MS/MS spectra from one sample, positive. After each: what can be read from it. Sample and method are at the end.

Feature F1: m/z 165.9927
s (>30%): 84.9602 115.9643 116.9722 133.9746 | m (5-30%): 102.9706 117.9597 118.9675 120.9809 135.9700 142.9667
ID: Likely inorganic or metal-containing ion. (p = 0.80). Retention 658 s.

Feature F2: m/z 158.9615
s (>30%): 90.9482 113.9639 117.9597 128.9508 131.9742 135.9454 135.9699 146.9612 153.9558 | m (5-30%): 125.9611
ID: Likely inorganic or metal-containing ion. (p = 0.80). Retention 658 s.

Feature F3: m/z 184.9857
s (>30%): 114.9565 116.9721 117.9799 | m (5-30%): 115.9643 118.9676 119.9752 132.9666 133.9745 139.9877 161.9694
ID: Likely inorganic or metal-containing ion. (p = 0.80). Retention 659 s.

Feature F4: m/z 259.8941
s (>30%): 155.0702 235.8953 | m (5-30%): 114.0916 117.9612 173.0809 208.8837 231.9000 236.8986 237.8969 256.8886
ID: Likely inorganic or metal-containing ion. (p = 0.80). Retention 658 s.

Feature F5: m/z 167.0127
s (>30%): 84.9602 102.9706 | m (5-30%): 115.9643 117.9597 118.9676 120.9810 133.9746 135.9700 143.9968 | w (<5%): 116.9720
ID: Likely inorganic or metal-containing ion. (p = 0.80). Retention 659 s.

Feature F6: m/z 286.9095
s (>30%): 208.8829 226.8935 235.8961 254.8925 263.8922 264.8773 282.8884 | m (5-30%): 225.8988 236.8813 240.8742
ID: Likely inorganic or metal-containing ion. (p = 0.80). Retention 659 s.

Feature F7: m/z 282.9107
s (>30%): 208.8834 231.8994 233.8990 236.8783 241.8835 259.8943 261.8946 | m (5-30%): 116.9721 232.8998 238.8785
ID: Likely inorganic or metal-containing ion. (p = 0.80). Retention 658 s.

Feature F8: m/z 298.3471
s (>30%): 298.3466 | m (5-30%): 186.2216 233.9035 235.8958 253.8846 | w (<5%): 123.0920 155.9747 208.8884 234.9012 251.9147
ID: Best ion formula, uncertain: C20H44N+. Retention 657 s.

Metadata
Instrument: Q Exactive
Study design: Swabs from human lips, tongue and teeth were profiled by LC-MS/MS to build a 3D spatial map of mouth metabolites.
Preparation in this study: Swab extracts analysed by C18 reversed-phase UHPLC on a Q Exactive, positive polarity, data-dependent MS/MS.
Method: C18 RP-UHPLC, Q Exactive, positive mode
Run type: standard
Data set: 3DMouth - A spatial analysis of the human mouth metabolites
